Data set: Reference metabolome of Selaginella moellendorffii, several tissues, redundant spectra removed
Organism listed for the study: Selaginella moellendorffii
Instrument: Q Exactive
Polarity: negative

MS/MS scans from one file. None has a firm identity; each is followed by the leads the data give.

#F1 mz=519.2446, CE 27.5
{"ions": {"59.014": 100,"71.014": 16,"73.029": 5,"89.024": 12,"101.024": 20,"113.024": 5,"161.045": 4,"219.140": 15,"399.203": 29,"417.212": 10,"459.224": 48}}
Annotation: Precursor loses C2H4O2 to 459.224. Fragments with one fitting formula: 101.024 C4H5O3-, 89.024 C3H5O3-, 71.014 C3H3O2-, 59.014 C2H3O2-. No confident formula. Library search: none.

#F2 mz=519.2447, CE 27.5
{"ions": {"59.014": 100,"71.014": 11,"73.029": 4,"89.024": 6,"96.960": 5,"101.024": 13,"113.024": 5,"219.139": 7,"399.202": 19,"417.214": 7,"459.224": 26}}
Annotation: Tentative composition C24H39O12-. This spectrum alone may not be enough to confirm it. (p = 0.64).
Annotated peaks: 459.224 C22H35O10- loss of C2H4O2; 417.214 C20H33O9- loss of C4H6O3; 399.202 C20H31O8- loss of C4H8O4; 219.139 C14H19O2-; 113.024 C5H5O3-; 101.024 C4H5O3-; 89.024 C3H5O3-; 73.029 C3H5O2-; 71.014 C3H3O2-; 59.014 C2H3O2-

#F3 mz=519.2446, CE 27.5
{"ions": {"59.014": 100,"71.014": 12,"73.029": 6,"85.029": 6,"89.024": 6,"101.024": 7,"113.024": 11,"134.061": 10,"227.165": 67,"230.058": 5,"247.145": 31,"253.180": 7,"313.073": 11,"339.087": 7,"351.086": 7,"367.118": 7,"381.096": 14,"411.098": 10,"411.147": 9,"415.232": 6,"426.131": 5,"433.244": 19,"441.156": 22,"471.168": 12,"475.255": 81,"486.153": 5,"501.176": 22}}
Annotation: Likely formula C24H40O12 ([M-H]-, ion C24H39O12-). (p = 0.89).
Annotated peaks: 475.255 C23H39O10- loss of CO2; 433.244 C21H37O9- loss of C3H2O3; 253.180 C15H25O3-; 227.165 C13H23O3-; 113.024 C5H5O3-; 101.024 C4H5O3-; 89.024 C3H5O3-; 85.029 C4H5O2-; 73.029 C3H5O2-; 71.014 C3H3O2-; 59.014 C2H3O2-

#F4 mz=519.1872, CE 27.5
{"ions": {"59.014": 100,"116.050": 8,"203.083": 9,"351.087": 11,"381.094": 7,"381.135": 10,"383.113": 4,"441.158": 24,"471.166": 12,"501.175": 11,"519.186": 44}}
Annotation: Tentative composition C26H31O11-. (p = 0.81).
Annotated peaks: 519.186 C26H31O11- precursor; 471.166 C25H27O9- loss of CH4O2; 381.135 C22H21O6- loss of C4H10O5; 59.014 C2H3O2-

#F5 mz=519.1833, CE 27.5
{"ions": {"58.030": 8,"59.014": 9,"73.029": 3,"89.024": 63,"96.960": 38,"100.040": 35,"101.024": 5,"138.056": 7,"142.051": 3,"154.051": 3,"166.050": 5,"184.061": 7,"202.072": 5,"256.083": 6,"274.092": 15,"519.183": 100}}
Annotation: Tentative composition C21H31N2O13-. (p = 0.60).
Annotated peaks: 519.183 C21H31N2O13- precursor; 256.083 C11H14NO6-; 202.072 C8H12NO5-; 184.061 C8H10NO4-; 154.051 C7H8NO3-; 142.051 C6H8NO3-; 138.056 C7H8NO2-; 101.024 C4H5O3-; 100.040 C4H6NO2-; 89.024 C3H5O3-; 73.029 C3H5O2-; 59.014 C2H3O2-; 58.030 C2H4NO-

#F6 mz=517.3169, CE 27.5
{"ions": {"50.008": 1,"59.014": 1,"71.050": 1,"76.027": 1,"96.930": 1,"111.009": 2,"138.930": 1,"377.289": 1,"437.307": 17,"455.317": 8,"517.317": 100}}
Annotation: Tentatively CC1(C)CCC2(C(=O)O)CCC3(C)C(=CCC4C5(C)CC(O)C(O)C(C)(C(=O)O)C5CCC43C)C2C1O or a related isomer (C30H46O7, [M-H]-). Likely class: Prenol lipids. (p = 0.67).
Annotated peaks: 517.317 C30H45O7- precursor; 455.317 C29H43O4- loss of CH2O3; 437.307 C29H41O3- loss of CH4O4; 111.009 C5H3O3-; 71.050 C4H7O-; 59.014 C2H3O2-
Candidates for C30H46O7 [M-H]-, with the chance of each: 6% Corosin, CC1CCC2(C(=O)O)CCC3(C)C(=CCC4C5(C)CC(O)C(O)C(C)(C(=O)O)C5CCC43C)C2C1(C)O; 5% CC1(C)CCC2(C(=O)O)CCC3(C)C(=CCC4C5(C)CC(O)C(O)C(C)(C(=O)O)C5CCC43C)C2C1O; 89% not listed

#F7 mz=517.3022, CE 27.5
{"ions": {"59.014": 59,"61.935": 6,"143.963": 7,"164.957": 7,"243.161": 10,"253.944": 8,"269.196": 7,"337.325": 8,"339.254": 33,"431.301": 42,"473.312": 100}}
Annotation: Tentative composition C26H45O10-. (p = 0.58).
Annotated peaks: 473.312 C25H45O8- loss of CO2; 339.254 C20H35O4- loss of C6H10O6; 243.161 C13H23O4-; 59.014 C2H3O2-

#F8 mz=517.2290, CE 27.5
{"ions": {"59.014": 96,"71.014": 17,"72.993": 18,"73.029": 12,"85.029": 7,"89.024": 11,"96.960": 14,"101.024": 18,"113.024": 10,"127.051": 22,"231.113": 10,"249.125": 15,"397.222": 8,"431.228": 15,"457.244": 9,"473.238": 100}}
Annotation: Likely formula C24H38O12 ([M-H]-, ion C24H37O12-). (p = 0.83).
Annotated peaks: 473.238 C23H37O10- loss of CO2; 431.228 C21H35O9- loss of C3H2O3; 113.024 C5H5O3-; 101.024 C4H5O3-; 89.024 C3H5O3-; 85.029 C4H5O2-; 73.029 C3H5O2-; 72.993 C2HO3-; 71.014 C3H3O2-; 59.014 C2H3O2-

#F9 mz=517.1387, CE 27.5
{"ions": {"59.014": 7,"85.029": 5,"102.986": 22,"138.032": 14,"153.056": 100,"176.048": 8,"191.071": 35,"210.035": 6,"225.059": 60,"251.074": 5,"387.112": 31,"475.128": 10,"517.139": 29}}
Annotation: Fragments with one fitting formula: 153.056 C8H9O3-, 59.014 C2H3O2-. No confident formula. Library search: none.

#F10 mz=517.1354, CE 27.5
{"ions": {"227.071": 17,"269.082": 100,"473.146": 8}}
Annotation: [M-H]- of C25H26O12; probably 6'-Malonyl-3-Glu Medicarpin (NMR), COc1ccc2c(c1)OC1c3ccc(OC4OC(COC(=O)CC(=O)O)C(O)C(O)C4O)cc3OCC21 or a near isomer. (p = 0.74).
Annotated peaks: 473.146 C24H25O10- loss of CO2; 269.082 C16H13O4-; 227.071 C14H11O3-
Candidates for C25H26O12 [M-H]-, with the chance of each: 74% 6'-Malonyl-3-Glu Medicarpin (NMR), COc1ccc2c(c1)OC1c3ccc(OC4OC(COC(=O)CC(=O)O)C(O)C(O)C4O)cc3OCC21; 26% not listed

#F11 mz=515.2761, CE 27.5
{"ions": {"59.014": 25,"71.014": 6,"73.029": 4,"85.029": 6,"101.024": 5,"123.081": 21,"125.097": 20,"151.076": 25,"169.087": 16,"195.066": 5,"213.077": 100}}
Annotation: Fragments with one fitting formula: 123.081 C8H11O-, 85.029 C4H5O2-, 71.014 C3H3O2-, 59.014 C2H3O2-. No confident formula. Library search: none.

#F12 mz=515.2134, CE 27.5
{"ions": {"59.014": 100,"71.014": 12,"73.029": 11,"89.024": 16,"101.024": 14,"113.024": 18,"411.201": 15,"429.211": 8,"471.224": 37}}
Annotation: Likely formula C24H36O12 ([M-H]-, ion C24H35O12-). (p = 0.86).
Annotated peaks: 471.224 C23H35O10- loss of CO2; 113.024 C5H5O3-; 101.024 C4H5O3-; 89.024 C3H5O3-; 73.029 C3H5O2-; 71.014 C3H3O2-; 59.014 C2H3O2-

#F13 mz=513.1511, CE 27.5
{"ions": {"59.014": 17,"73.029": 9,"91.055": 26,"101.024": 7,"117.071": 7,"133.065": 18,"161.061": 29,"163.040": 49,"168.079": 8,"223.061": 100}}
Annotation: Fragments with one fitting formula: 117.071 C9H9-, 101.024 C4H5O3-, 91.055 C7H7-, 73.029 C3H5O2-, 59.014 C2H3O2-. Tentative formulas, best first: C25H25N2O10- 0.39. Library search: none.

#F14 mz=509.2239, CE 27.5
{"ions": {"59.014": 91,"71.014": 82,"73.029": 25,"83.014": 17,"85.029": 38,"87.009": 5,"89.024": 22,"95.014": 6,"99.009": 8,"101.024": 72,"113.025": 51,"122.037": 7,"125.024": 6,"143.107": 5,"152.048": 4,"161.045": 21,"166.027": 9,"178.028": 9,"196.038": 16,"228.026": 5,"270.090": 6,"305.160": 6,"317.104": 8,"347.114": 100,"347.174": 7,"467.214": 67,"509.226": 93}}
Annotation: Likely formula C22H38O13 ([M-H]-, ion C22H37O13-). (p = 0.93).
Annotated peaks: 509.226 C22H37O13- precursor; 467.214 C20H35O12- loss of C2H2O; 196.038 C9H8O5-•; 161.045 C6H9O5-; 143.107 C8H15O2-; 125.024 C6H5O3-; 113.025 C5H5O3-; 101.024 C4H5O3-; 99.009 C4H3O3-; 95.014 C5H3O2-; 89.024 C3H5O3-; 87.009 C3H3O3-; 85.029 C4H5O2-; 83.014 C4H3O2-; 73.029 C3H5O2-; 71.014 C3H3O2-; 59.014 C2H3O2-

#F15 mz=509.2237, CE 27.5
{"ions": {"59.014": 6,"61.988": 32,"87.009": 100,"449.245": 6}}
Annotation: Tentative composition C22H37O13-. (p = 0.56).
Annotated peaks: 87.009 C3H3O3-; 59.014 C2H3O2-
